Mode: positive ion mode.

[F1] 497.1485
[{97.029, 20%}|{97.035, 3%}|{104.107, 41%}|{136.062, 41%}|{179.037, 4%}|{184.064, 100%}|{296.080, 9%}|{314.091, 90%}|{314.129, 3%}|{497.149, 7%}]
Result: Best ion formula, uncertain: C17H30NaO15+. This scan alone may not settle the call. Some main peaks are unassigned, so the spectrum may be mixed. Eluted at 113 s.

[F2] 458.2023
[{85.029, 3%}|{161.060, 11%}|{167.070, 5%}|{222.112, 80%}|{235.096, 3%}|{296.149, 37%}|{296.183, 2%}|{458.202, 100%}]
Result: Best ion formula, uncertain: C21H32NO10+. (p = 0.61). Eluted at 115 s.
Peak assignments: 458.202 C21H32NO10+ (precursor); 296.149 C15H22NO5+ (C6H10O5 lost); 222.112 C12H16NO3+; 167.070 C9H11O3+; 161.060 C10H9O2+

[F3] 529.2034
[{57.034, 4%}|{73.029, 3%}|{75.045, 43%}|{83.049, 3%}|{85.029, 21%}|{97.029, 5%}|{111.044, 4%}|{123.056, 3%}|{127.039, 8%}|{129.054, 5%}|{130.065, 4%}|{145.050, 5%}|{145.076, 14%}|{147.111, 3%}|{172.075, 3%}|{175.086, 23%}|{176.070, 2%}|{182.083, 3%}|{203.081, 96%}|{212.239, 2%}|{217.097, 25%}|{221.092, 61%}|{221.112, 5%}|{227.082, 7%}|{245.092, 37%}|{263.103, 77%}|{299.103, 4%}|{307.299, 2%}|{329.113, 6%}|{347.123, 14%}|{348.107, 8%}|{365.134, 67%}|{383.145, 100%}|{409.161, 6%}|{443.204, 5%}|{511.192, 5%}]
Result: Best ion formula, uncertain: C23H33N2O12+. (p = 0.51). Eluted at 115 s.
Peak assignments: 511.192 C23H31N2O11+ (H2O lost); 443.204 C20H31N2O9+ (C3H2O3 lost); 409.161 C19H25N2O8+ (C4H8O4 lost); 383.145 C17H23N2O8+ (C6H10O4 lost); 365.134 C17H21N2O7+ (C6H12O5 lost); 348.107 C17H18NO7+ (C6H15NO5 lost); 347.123 C17H19N2O6+ (C6H14O6 lost); 263.103 C13H15N2O4+; 245.092 C13H13N2O3+; 227.082 C13H11N2O2+; 221.092 C11H13N2O3+; 217.097 C12H13N2O2+; 203.081 C11H11N2O2+; 175.086 C10H11N2O+; 145.076 C9H9N2+; 145.050 C6H9O4+; 129.054 C6H9O3+; 127.039 C6H7O3+; 97.029 C5H5O2+; 85.029 C4H5O2+; 75.045 C3H7O2+

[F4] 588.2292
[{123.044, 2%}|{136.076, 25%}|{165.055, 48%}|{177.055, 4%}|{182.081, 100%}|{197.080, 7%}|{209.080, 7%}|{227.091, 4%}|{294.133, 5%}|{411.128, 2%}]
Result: Candidate ion formulas, none certain: C26H38NO14+ (87% of fragment height). The first would be C26H34O14 as [M+NH4]+. Assuming C26H38NO14+: assigned ions: 294.133 C15H20NO5+, 209.080 C11H13O4+, 197.080 C10H13O4+, 182.081 C9H12NO3+, 177.055 C10H9O3+, 165.055 C9H9O3+. Eluted at 116 s.

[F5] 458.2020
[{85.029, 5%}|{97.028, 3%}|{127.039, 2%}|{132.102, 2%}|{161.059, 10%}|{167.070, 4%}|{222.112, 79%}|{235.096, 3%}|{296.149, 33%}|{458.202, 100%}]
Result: Best ion formula, uncertain: C21H32NO10+. (p = 0.61). Eluted at 137 s.
Peak assignments: 458.202 C21H32NO10+ (precursor); 296.149 C15H22NO5+ (C6H10O5 lost); 222.112 C12H16NO3+; 167.070 C9H11O3+; 161.059 C10H9O2+; 85.029 C4H5O2+

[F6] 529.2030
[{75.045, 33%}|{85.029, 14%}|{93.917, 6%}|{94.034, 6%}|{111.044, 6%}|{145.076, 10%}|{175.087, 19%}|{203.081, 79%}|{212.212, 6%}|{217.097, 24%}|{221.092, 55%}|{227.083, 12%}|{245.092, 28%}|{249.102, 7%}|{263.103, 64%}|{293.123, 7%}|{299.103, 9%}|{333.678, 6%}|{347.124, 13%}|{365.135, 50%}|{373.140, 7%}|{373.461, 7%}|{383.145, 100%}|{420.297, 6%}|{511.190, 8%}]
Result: Best ion formula, uncertain: C23H33N2O12+. (p = 0.51). Eluted at 138 s.
Peak assignments: 383.145 C17H23N2O8+ (C6H10O4 lost); 365.135 C17H21N2O7+ (C6H12O5 lost); 347.124 C17H19N2O6+ (C6H14O6 lost); 293.123 C12H21O8+; 263.103 C13H15N2O4+; 249.102 C16H13N2O+; 245.092 C13H13N2O3+; 227.083 C13H11N2O2+; 221.092 C11H13N2O3+; 217.097 C12H13N2O2+; 203.081 C11H11N2O2+; 175.087 C10H11N2O+; 145.076 C9H9N2+; 111.044 C6H7O2+; 85.029 C4H5O2+; 75.045 C3H7O2+

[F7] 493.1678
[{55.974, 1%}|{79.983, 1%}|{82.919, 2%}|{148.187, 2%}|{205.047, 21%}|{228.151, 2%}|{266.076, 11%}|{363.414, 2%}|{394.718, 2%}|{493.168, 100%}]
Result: Likely formula C22H30O11 ([M+Na]+, ion C22H30NaO11+). This scan alone may not settle the call. (p = 0.91). Eluted at 210 s.
Ranked candidates for C22H30O11 [M+Na]+: 0.16 COc1cc(C(O)C(CO)Oc2c(OC)cc(C(O)C(O)CO)cc2OC)cc(OC)c1O (in silico); 0.84 none of these
Peak assignments: 493.168 C22H30NaO11+ (precursor); 266.076 C11H15NaO6+•; 205.047 C9H10NaO4+

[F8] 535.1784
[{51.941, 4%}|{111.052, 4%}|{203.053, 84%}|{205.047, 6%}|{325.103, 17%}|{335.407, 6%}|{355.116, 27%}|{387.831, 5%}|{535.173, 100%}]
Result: Neutral losses: C6H12O6 to 355.116. Candidate ion formulas, none certain: C24H32NaO12+ (71% of fragment height). Eluted at 212 s.

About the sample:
Organism or sample type: Ulmus rubra
Instrument: Orbitrap Fusion
Sample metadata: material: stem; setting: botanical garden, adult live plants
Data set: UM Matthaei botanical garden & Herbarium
Tags: Plant peptides
